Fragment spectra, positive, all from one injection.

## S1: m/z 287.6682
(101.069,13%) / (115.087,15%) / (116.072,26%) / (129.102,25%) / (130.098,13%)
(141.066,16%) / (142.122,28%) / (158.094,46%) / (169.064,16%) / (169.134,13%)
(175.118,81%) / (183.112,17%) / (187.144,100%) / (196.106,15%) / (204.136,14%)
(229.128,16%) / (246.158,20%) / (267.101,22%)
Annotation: No confident match or formula. Elutes at 1.8 min.

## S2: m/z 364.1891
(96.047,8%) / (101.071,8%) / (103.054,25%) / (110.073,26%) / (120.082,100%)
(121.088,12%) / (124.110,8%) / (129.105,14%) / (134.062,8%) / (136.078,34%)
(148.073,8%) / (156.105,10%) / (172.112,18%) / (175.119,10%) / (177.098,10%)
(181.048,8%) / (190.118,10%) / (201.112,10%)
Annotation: Fragments with one fitting formula: 172.112 C12H14N+, 101.071 C4H9N2O+. Elutes at 2.7 min.

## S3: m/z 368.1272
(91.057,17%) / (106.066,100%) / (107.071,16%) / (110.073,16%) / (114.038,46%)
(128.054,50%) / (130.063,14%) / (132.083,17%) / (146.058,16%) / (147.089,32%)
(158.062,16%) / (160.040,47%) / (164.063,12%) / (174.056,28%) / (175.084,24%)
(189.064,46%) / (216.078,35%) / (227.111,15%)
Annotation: C16H22N3O5S+; most likely C16H21N3O5S as [M+H]+. No structure assigned. Elutes at 2.6 min.
Structure candidates for C16H21N3O5S [M+H]+, most likely first: CC1(C)SC(C(NC(=O)C(N)c2ccccc2)C(=O)O)NC1C(=O)O (0.47) | other (0.53)
Peak formulas, by exact mass: m/z 227.111 C12H19O2S+ | m/z 189.064 C10H9N2O2+ | m/z 164.063 C13H8+• | m/z 160.040 C9H6NO2+ | m/z 128.054 C6H10NS+ | m/z 114.038 C5H8NS+ | m/z 106.066 C7H8N+ | m/z 91.057 C4H11S+

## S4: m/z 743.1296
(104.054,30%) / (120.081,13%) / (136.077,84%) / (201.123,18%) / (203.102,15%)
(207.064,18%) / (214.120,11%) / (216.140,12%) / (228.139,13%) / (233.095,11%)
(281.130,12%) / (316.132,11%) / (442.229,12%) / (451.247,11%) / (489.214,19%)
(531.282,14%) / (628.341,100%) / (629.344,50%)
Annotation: Fragments with one fitting formula: 136.077 C8H10NO+. Commonly read as 136.077 (tyrosine immonium), though other structures fit. Elutes at 4.9 min.

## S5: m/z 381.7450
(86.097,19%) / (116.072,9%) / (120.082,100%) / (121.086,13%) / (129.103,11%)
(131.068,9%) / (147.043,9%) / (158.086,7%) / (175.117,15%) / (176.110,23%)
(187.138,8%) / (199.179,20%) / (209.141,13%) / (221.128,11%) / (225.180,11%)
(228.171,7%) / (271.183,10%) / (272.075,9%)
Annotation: Fragments with one fitting formula: 116.072 C5H10NO2+, 86.097 C5H12N+. Commonly read as 86.097 (leucine or isoleucine immonium), though other structures fit. Elutes at 4.3 min.

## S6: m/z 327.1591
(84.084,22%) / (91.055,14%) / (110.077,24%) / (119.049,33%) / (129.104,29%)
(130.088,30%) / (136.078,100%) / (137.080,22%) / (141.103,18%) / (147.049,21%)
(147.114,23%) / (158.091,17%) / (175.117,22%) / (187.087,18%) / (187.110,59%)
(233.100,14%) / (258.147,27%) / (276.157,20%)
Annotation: Fragments with one fitting formula: 141.103 C7H13N2O+, 91.055 C7H7+. Elutes at 2.6 min.

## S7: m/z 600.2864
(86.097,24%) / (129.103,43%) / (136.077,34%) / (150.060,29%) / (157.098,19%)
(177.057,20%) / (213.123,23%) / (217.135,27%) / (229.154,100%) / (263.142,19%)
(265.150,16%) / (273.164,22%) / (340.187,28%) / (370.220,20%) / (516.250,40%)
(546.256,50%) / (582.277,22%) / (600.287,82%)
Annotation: Ion formula probably C31H42N3O9+. This scan alone may not settle the call. Elutes at 3.7 min.
Structure candidates for C31H41N3O9 [M+H]+, most likely first: O=C(C=Cc1ccc(O)cc1)NCCCN(CCCCNCC(=O)C(O)C(O)C(O)CO)C(=O)C=Cc1ccc(O)cc1 (in silico) (0.10) | other (0.90)
Peak formulas, by exact mass: m/z 600.287 precursor | m/z 582.277 C31H40N3O8+ (H2O lost) | m/z 516.250 C30H34N3O5+ (CH8O4 lost) | m/z 340.187 C16H26N3O5+ | m/z 273.164 C21H21+ | m/z 229.154 C11H21N2O3+ | m/z 217.135 C13H17N2O+ | m/z 213.123 C10H17N2O3+ | m/z 177.057 C13H7N+• | m/z 157.098 C7H13N2O2+ | m/z 136.077 C8H10NO+ | m/z 129.103 C6H13N2O+ | m/z 86.097 C5H12N+

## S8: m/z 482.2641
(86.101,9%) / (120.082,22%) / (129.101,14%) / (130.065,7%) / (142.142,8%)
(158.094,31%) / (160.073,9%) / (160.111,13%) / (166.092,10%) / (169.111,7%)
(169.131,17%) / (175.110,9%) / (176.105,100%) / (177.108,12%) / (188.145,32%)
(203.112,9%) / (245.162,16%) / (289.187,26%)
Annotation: Fragments with one fitting formula: 130.065 C9H8N+. Elutes at 5.2 min.

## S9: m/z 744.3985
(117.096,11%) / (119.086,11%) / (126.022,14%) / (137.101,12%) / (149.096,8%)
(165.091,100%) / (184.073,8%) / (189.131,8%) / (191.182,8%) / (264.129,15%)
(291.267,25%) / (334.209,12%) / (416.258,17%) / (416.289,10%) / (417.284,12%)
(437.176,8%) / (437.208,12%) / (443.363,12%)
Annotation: C37H62NO12S+; most likely C37H61NO12S as [M+H]+. No structure assigned. This scan alone may not settle the call. Elutes at 6.0 min.
Structure candidates for C37H61NO12S [M+H]+, most likely first: Cc1c(C)c2c(c(C)c1OC1OC(C(=O)O)C(O)C(O)C1O)CCC(C)(CCCC(C)CCCC(C)CCCC(C)C(=O)NCCS(=O)(=O)O)O2 (in silico) (0.15) | other (0.85)
Peak formulas, by exact mass: m/z 416.289 C26H40O4+• | m/z 291.267 C20H35O+ | m/z 189.131 C10H21OS+ | m/z 165.091 C10H13O2+ | m/z 149.096 C10H13O+ | m/z 126.022 C2H8NO3S+ | m/z 119.086 C9H11+

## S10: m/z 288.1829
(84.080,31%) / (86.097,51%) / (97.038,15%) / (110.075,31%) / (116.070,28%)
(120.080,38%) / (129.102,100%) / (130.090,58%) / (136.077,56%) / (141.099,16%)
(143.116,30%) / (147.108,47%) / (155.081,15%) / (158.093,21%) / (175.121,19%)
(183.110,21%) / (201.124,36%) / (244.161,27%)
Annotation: Fragments with one fitting formula: 86.097 C5H12N+, 84.080 C5H10N+. Commonly read as 86.097 (leucine or isoleucine immonium), 84.080 (lysine or pipecolate immonium), though other structures fit. Elutes at 2.9 min.

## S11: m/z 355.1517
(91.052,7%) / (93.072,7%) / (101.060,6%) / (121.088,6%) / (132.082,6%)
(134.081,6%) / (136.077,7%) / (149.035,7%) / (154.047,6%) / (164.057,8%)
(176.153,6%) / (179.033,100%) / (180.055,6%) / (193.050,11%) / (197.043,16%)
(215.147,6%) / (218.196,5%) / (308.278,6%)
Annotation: C21H23O5+; most likely C21H22O5 as [M+H]+. No structure assigned. Class: Flavonoids. Elutes at 5.3 min.
Structure candidates for C21H22O5 [M+H]+, most likely first: isoxanthohumol, COc1cc(O)c(CC=C(C)C)c2c1C(=O)CC(c1ccc(O)cc1)O2 (0.34) | Mundulea flavanone B, COc1cc(O)c2c(c1CC=C(C)C)OC(c1ccc(O)cc1)CC2=O (0.08) | other (0.58)
Peak formulas, by exact mass: m/z 197.043 C9H9O5+ | m/z 193.050 C10H9O4+ | m/z 179.033 C9H7O4+ | m/z 101.060 C5H9O2+

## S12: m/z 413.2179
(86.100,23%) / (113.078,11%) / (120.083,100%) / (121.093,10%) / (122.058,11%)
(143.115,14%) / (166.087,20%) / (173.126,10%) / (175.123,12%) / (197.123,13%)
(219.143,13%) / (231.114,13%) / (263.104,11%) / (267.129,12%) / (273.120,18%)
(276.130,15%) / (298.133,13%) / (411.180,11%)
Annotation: No annotation. Elutes at 4.0 min.

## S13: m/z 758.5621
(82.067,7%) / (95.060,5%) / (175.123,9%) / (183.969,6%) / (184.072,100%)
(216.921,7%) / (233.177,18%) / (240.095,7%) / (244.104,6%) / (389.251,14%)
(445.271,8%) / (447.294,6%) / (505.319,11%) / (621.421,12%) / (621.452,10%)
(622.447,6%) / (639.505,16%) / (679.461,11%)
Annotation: Tentatively the lipid PC 34:2 (C42H80NO8P, [M+H]+). This scan alone may not settle the call. Elutes at 11.6 min.
Peak formulas, by exact mass: m/z 622.447 C32H65NO8P+ | m/z 621.452 C33H66O8P+ | m/z 445.271 C23H42O6P+ | m/z 233.177 C12H25O4+ | m/z 184.072 C5H15NO4P+

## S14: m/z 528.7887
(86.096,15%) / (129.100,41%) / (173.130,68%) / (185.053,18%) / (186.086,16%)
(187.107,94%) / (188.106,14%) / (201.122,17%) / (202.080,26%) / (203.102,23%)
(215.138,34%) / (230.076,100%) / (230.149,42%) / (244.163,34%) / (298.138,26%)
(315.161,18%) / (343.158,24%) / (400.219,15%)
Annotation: Fragments with one fitting formula: 86.096 C5H12N+. Commonly read as 86.096 (leucine or isoleucine immonium), though other structures fit. Elutes at 3.1 min.

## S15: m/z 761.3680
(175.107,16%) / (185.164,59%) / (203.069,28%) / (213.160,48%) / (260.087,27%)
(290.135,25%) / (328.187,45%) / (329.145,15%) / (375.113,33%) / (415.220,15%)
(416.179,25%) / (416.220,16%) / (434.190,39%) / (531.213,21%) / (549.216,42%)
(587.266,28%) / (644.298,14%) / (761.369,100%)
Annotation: No confident match or formula. Elutes at 3.1 min.

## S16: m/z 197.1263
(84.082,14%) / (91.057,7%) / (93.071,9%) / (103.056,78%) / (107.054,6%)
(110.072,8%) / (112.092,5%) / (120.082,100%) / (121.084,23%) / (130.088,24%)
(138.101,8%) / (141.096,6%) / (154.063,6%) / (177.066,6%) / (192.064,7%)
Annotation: Fragments with one fitting formula: 84.082 C5H10N+. Elutes at 2.2 min.

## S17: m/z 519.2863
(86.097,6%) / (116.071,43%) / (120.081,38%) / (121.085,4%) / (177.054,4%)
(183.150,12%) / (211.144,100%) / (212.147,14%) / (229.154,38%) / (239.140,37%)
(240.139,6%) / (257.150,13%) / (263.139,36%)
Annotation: Fragments with one fitting formula: 116.071 C5H10NO2+, 86.097 C5H12N+. Formula candidates: C28H43N2O5S+ 0.09. Elutes at 3.6 min.

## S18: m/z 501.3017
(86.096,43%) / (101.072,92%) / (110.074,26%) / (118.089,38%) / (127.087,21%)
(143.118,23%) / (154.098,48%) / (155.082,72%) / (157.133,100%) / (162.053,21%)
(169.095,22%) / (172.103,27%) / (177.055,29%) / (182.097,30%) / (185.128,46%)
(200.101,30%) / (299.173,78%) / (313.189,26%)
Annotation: Ion formula probably C22H41N6O7+. This spectrum alone may not be enough to confirm it. Elutes at 2.9 min.
Peak formulas, by exact mass: m/z 200.101 C6H12N6O2+• | m/z 185.128 C9H17N2O2+ | m/z 182.097 C13H12N+ | m/z 177.055 C10H9O3+ | m/z 169.095 C6H11N5O+• | m/z 157.133 C8H17N2O+ | m/z 155.082 C7H11N2O2+ | m/z 154.098 C7H12N3O+ | m/z 143.118 C7H15N2O+ | m/z 127.087 C6H11N2O+ | m/z 101.072 C4H9N2O+ | m/z 86.096 C5H12N+

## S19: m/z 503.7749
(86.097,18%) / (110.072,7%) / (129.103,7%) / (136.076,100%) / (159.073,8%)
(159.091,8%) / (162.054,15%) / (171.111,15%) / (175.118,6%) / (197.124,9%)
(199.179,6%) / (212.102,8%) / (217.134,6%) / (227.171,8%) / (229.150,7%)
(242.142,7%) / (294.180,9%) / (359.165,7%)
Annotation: Fragments with one fitting formula: 129.103 C6H13N2O+, 86.097 C5H12N+. Commonly read as 86.097 (leucine or isoleucine immonium), though other structures fit. Elutes at 3.6 min.

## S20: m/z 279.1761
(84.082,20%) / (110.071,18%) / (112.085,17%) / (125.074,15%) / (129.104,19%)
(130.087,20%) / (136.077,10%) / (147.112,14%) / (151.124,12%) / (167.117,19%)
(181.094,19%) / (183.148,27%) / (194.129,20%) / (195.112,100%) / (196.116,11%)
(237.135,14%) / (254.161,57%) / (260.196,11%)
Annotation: Fragments with one fitting formula: 130.087 C6H12NO2+. Elutes at 3.0 min.

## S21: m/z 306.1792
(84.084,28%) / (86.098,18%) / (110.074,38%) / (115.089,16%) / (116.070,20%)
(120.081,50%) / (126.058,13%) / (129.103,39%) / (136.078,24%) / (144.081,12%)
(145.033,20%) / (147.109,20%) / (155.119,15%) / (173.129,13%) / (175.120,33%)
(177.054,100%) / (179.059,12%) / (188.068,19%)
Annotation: Fragments with one fitting formula: 144.081 C10H10N+, 129.103 C6H13N2O+, 116.070 C5H10NO2+, 86.098 C5H12N+. Commonly read as 86.098 (leucine or isoleucine immonium), though other structures fit. Elutes at 3.2 min.

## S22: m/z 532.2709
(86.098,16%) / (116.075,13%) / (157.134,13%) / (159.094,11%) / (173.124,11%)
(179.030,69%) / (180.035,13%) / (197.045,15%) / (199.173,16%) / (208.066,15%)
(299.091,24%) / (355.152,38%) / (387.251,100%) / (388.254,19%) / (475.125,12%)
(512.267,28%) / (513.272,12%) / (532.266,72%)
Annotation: Precursor loses HF to 512.267. Fragments with one fitting formula: 86.098 C5H12N+. Commonly read as 86.098 (leucine or isoleucine immonium), though other structures fit. Elutes at 4.4 min.

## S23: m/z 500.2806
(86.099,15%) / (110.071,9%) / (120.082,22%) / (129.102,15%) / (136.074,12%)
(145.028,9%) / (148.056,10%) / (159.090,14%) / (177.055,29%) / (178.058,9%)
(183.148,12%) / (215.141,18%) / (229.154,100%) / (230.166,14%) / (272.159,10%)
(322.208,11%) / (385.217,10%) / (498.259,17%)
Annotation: No annotation. Elutes at 3.9 min.

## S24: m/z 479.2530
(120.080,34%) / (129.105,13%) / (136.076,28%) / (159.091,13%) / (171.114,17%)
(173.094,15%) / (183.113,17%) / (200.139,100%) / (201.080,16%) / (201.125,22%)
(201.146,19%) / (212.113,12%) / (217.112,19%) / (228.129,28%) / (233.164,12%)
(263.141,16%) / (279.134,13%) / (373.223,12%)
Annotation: No confident match or formula. Elutes at 3.3 min.

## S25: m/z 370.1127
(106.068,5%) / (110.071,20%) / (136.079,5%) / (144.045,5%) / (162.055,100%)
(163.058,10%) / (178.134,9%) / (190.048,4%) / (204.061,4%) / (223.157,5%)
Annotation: Ion formula probably C16H20NO9+. Elutes at 2.7 min.
Peak formulas, by exact mass: m/z 162.055 C9H8NO2+ | m/z 144.045 C9H6NO+

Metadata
Source: Mus musculus
Instrument: maXis
Background: antibiotic treated (ampicillin, vancomycin, neomycin, metronidazole)
Extract: methanol-water (7:3)
Health: healthy
Treatment: vehicle gavage
Material: caecum
Method: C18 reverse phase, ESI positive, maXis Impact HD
Study: Antibiotic Mice All Tissue
Keywords: Antibiotics, Bile Acids, Mice tissue
